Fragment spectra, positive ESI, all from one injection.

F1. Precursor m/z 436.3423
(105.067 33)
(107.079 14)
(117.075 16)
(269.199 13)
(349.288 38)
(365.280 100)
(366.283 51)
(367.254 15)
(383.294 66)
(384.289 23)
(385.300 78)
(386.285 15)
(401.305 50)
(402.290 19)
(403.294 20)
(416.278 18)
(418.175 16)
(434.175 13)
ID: Tentative composition C26H46NO4+. (p = 0.80). Elutes at 19.1 min.
Peak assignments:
m/z 401.305 C26H41O3+ loss of H2O + NH3
m/z 384.289 C25H38NO2+ loss of CH8O2
m/z 383.294 C26H39O2+ loss of 2 H2O + NH3
m/z 365.280 C26H37O+ loss of H9NO3

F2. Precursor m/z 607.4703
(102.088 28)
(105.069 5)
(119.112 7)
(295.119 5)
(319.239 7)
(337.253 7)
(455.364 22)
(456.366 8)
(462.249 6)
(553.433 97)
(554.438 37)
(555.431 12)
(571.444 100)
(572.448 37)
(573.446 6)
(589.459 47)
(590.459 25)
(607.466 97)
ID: Tentative composition C35H63N2O6+. (p = 0.65). Elutes at 18.8 min.
Peak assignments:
m/z 607.466 C35H63N2O6+ (precursor)
m/z 589.459 C35H61N2O5+ loss of H2O
m/z 571.444 C35H59N2O4+ loss of 2 H2O
m/z 555.431 C31H59N2O6+ loss of C4H4
m/z 553.433 C35H57N2O3+ loss of 3 H2O
m/z 337.253 C17H37O6+
m/z 105.069 C8H9+

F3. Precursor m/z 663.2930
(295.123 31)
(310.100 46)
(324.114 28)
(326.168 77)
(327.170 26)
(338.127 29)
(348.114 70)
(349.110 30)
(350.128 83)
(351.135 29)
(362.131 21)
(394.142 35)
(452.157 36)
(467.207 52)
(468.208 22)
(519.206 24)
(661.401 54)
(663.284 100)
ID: Unknown. Elutes at 18.6 min.

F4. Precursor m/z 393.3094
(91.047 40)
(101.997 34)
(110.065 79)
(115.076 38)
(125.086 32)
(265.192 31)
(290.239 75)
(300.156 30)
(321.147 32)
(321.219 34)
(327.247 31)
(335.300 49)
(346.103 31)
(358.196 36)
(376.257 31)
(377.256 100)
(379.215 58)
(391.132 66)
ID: Tentative composition C21H42N2NaO3+. Another ion of the same compound would help confirm this. Some main peaks are unassigned, so the spectrum may be mixed. Elutes at 18.7 min.

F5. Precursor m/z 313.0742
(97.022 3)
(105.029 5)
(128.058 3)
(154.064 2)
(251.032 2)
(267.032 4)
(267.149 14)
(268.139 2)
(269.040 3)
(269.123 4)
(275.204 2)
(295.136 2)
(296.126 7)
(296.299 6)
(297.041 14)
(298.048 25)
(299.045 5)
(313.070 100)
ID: Tentative composition C17H13O6+. A better scan would help confirm this. Elutes at 19.1 min.

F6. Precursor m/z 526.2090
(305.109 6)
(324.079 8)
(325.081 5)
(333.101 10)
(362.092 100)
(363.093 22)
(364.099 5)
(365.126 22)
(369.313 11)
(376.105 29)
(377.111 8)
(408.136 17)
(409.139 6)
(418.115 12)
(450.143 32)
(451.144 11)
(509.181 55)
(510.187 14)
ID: Neutral losses: NH3 to 509.181. Elutes at 18.9 min.

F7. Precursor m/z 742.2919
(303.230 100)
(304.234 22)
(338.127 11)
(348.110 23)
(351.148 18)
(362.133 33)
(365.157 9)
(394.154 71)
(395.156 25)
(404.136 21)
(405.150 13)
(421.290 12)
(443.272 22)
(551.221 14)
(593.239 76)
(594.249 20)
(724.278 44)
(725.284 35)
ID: Neutral losses: H2O to 724.278. Formula candidates: C34H48NO17+ 0.66. Assuming C34H48NO17+: fragments: 724.278 C34H46NO16+, 594.249 C29H40NO12+, 365.157 C19H25O7+, 303.230 C20H31O2+. Elutes at 18.8 min.

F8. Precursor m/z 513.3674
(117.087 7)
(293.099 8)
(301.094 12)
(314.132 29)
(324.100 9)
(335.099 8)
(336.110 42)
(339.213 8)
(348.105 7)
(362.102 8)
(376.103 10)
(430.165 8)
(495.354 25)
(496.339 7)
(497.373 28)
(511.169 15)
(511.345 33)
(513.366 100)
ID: Neutral losses: NH3 to 496.339, H2O to 495.354. Elutes at 19.0 min.

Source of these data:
Species: Streptomyces fradiae
Acquired on: micrOTOF-Q II
Study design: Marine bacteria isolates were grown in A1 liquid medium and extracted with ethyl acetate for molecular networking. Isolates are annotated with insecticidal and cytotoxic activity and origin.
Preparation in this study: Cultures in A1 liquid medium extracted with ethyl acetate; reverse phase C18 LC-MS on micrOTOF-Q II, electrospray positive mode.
Sample metadata: extract: ethyl acetate; material: bacterial culture extract; insecticidal activity class: A; medium: A1 liquid medium; method: C18 reverse phase, ESI positive, micrOTOF-Q II
Dataset: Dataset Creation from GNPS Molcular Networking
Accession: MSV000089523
